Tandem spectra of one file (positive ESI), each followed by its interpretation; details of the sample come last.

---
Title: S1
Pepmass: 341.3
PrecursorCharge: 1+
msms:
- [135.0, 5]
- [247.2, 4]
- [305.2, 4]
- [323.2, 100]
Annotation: Ion formula probably C23H33O2+. This spectrum alone may not be enough to confirm it. Elutes at 4109 s. Energy setting: 35.

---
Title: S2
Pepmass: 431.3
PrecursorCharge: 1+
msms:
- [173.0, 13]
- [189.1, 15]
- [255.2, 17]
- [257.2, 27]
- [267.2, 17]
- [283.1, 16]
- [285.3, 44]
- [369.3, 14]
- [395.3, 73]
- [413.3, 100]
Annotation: Ion formula probably C24H40NaO5+. This spectrum alone may not be enough to confirm it. Elutes at 4110 s. Energy setting: 35.

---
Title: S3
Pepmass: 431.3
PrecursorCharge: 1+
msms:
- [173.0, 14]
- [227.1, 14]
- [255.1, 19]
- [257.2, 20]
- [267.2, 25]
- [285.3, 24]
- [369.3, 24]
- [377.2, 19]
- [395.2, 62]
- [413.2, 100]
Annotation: Ion formula probably C24H40NaO5+. This spectrum alone may not be enough to confirm it. Elutes at 4113 s. Energy setting: 35.

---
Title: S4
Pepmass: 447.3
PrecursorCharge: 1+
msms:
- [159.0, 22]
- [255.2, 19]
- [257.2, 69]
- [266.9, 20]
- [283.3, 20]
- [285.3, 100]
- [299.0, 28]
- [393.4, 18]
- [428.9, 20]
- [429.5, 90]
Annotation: Ion formula probably C26H39O6+. This spectrum alone may not be enough to confirm it. Elutes at 4125 s. Energy setting: 35.

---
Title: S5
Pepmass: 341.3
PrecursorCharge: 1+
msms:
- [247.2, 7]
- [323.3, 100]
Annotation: Ion formula probably C23H33O2+. This spectrum alone may not be enough to confirm it. Elutes at 4133 s. Energy setting: 35.

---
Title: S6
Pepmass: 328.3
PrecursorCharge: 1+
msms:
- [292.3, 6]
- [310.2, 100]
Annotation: Ion formula probably C19H38NO3+. This spectrum alone may not be enough to confirm it. Elutes at 4140 s. Energy setting: 35.

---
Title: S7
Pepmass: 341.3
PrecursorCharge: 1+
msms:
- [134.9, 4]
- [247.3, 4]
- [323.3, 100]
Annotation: Ion formula probably C23H33O2+. This spectrum alone may not be enough to confirm it. Elutes at 4141 s. Energy setting: 35.

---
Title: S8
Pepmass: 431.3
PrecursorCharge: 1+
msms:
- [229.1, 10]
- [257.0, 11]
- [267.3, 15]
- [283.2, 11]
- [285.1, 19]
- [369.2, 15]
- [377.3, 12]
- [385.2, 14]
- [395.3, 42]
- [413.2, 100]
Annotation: Ion formula probably C24H40NaO5+. This spectrum alone may not be enough to confirm it. Elutes at 4142 s. Energy setting: 35.

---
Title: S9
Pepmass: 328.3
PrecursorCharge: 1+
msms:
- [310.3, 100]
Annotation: Ion formula probably C19H38NO3+. This spectrum alone may not be enough to confirm it. Estimated probability 0.83. Elutes at 4144 s. Energy setting: 35.

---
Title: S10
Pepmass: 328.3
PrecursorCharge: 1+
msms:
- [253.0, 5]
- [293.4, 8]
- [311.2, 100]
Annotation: Ion formula probably C19H38NO3+. This spectrum alone may not be enough to confirm it. Elutes at 4150 s. Energy setting: 35.

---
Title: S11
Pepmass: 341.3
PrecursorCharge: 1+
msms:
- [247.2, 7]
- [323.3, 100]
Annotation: Ion formula probably C23H33O2+. This spectrum alone may not be enough to confirm it. Elutes at 4161 s. Energy setting: 35.

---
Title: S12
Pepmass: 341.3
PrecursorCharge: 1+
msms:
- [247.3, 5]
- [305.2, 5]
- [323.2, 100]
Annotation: Ion formula probably C23H33O2+. This spectrum alone may not be enough to confirm it. Elutes at 4165 s. Energy setting: 35.

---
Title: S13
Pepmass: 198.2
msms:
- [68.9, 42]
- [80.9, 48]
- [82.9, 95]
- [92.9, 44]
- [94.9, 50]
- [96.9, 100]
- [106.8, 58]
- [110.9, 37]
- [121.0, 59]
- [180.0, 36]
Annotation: Ion formula probably C12H24NO+. This spectrum alone may not be enough to confirm it. Elutes at 4185 s. Energy setting: 35.

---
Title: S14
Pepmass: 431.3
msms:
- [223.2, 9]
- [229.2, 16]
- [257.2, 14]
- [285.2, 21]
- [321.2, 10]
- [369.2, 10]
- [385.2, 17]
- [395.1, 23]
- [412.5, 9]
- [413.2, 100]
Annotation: Ion formula probably C24H40NaO5+. This spectrum alone may not be enough to confirm it. Elutes at 4186 s. Energy setting: 35.

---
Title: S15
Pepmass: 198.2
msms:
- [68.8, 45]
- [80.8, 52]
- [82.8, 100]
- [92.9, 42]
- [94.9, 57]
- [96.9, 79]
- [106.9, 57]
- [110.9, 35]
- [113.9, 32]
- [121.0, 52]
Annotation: Ion formula probably C12H24NO+. This spectrum alone may not be enough to confirm it. Elutes at 4189 s. Energy setting: 35.

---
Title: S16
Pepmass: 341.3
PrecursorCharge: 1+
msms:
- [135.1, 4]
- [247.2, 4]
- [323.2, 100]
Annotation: Ion formula probably C23H33O2+. This spectrum alone may not be enough to confirm it. Elutes at 4192 s. Energy setting: 35.

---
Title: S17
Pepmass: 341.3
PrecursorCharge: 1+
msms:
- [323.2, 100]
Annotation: Ion formula probably C23H33O2+. This spectrum alone may not be enough to confirm it. Elutes at 4195 s. Energy setting: 35.

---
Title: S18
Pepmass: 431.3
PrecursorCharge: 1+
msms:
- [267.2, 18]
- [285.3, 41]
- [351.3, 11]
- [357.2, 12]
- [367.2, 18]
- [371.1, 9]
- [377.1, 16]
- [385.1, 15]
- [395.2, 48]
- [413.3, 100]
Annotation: Tentatively cholic acid, CC(CCC(=O)O)C1CCC2C3C(O)CC4CC(O)CCC4(C)C3CC(O)C12C or a related isomer (C24H40O5, [M+Na]+). This spectrum alone may not be enough to confirm it. Estimated probability 0.60. Elutes at 4196 s. Energy setting: 35.
Structure candidates for C24H40O5 [M+Na]+, most likely first: cholic acid, CC(CCC(=O)O)C1CCC2C3C(O)CC4CC(O)CCC4(C)C3CC(O)C12C (0.25); 1,3,12-Trihydroxycholan-24-oic acid, CC(CCC(=O)O)C1CCC2C3CCC4CC(O)CC(O)C4(C)C3CC(O)C12C (0.06); 3alpha,11beta,12beta-Trihydroxy-5beta-cholan-24-oic Acid, CC(CCC(=O)O)C1CCC2C3CCC4CC(O)CCC4(C)C3C(O)C(O)C12C (0.05); 3alpha,12alpha,15alpha-Trihydroxy-5beta-cholan-24-oic Acid, CC(CCC(=O)O)C1CC(O)C2C3CCC4CC(O)CCC4(C)C3CC(O)C12C (0.03); 3alpha,12alpha,16alpha-Trihydroxy-5beta-cholan-24-oic Acid, CC(CCC(=O)O)C1C(O)CC2C3CCC4CC(O)CCC4(C)C3CC(O)C21C (0.03); not listed (0.58)

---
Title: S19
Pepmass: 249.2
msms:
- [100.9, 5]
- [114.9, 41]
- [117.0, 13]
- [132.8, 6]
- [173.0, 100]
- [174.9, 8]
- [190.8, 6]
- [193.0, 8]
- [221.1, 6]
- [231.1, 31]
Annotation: Ion formula probably C13H29O4+. This spectrum alone may not be enough to confirm it. Elutes at 4196 s. Energy setting: 35.

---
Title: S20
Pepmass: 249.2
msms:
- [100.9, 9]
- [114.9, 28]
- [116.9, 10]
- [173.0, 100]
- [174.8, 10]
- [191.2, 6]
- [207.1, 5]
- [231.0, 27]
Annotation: Ion formula probably C13H29O4+. This spectrum alone may not be enough to confirm it. Elutes at 4200 s. Energy setting: 35.

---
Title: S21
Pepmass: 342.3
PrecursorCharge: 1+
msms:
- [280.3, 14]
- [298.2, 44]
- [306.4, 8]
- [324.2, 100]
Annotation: Ion formula probably C20H40NO3+. This spectrum alone may not be enough to confirm it. Elutes at 4210 s. Energy setting: 35.

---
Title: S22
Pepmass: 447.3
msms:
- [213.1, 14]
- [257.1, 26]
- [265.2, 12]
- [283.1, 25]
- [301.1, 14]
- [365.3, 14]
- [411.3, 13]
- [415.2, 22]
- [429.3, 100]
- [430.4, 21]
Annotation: Ion formula probably C26H39O6+. This spectrum alone may not be enough to confirm it. Elutes at 4214 s. Energy setting: 35.

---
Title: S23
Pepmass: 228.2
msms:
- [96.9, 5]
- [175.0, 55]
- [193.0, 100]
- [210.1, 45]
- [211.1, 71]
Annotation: Ion formula probably C13H26NO2+. This spectrum alone may not be enough to confirm it. Elutes at 4218 s. Energy setting: 35.

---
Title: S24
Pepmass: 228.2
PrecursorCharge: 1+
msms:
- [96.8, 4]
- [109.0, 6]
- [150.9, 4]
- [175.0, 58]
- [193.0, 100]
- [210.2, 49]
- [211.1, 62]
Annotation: Ion formula probably C13H26NO2+. This spectrum alone may not be enough to confirm it. Elutes at 4220 s. Energy setting: 35.

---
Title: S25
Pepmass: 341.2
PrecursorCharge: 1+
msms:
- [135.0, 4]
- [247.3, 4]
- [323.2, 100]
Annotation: Ion formula probably C23H33O2+. This spectrum alone may not be enough to confirm it. Elutes at 4224 s. Energy setting: 35.

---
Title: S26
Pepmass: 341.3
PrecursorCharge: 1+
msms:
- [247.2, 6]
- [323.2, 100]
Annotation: Ion formula probably C23H33O2+. This spectrum alone may not be enough to confirm it. Elutes at 4228 s. Energy setting: 35.

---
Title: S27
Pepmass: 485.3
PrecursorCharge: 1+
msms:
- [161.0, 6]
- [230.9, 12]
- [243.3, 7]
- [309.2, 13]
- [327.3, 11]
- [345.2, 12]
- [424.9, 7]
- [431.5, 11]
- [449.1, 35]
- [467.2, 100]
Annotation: Ion formula probably C21H37N6O7+. This spectrum alone may not be enough to confirm it. Elutes at 4236 s. Energy setting: 35.

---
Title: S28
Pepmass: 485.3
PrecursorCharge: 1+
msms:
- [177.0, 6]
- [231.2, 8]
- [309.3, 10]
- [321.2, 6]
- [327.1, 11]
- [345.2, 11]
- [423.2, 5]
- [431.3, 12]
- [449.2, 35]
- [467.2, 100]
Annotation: Ion formula probably C21H37N6O7+. This spectrum alone may not be enough to confirm it. Elutes at 4238 s. Energy setting: 35.

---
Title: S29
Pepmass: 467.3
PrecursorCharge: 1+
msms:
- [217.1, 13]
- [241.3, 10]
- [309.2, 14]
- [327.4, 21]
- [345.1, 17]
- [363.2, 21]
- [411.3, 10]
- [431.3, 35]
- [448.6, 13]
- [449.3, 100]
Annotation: Ion formula probably C25H39O8+. This spectrum alone may not be enough to confirm it. Elutes at 4239 s. Energy setting: 35.

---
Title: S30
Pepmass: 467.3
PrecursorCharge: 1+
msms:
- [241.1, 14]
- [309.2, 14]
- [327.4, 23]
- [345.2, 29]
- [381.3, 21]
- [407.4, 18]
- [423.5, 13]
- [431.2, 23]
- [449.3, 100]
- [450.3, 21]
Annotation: Ion formula probably C25H39O8+. This spectrum alone may not be enough to confirm it. Elutes at 4241 s. Energy setting: 35.

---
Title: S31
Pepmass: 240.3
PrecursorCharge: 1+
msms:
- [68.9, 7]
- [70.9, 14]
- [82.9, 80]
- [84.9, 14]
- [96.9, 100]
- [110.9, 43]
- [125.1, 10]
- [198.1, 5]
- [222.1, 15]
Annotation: Ion formula probably C16H34N+. This spectrum alone may not be enough to confirm it. Elutes at 4244 s. Energy setting: 35.

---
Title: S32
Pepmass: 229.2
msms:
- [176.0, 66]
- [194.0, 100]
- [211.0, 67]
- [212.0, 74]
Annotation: Ion formula probably C13H25O3+. This spectrum alone may not be enough to confirm it. Elutes at 4245 s. Energy setting: 35.

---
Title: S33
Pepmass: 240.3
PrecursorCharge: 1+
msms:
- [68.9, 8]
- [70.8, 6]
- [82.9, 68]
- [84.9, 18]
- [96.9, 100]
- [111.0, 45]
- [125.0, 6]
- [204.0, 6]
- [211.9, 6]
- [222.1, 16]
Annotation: Ion formula probably C16H34N+. This spectrum alone may not be enough to confirm it. Elutes at 4253 s. Energy setting: 35.

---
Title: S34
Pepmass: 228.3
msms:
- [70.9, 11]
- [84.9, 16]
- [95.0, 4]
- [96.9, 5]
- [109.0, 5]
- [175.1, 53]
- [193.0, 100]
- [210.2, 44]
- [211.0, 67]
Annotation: Ion formula probably C15H34N+. This spectrum alone may not be enough to confirm it. Elutes at 4256 s. Energy setting: 35.

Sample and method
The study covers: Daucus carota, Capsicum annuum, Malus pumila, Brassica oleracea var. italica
Mass spectrometer: LTQ-FT (Thermo Fisher Scientific)
This injection: isolate: KDRI2022_SE62_KP008; organism: Capsicum annuum; tissue: fruit
Study: LC-MS analysis of 15 vegetables and fruits
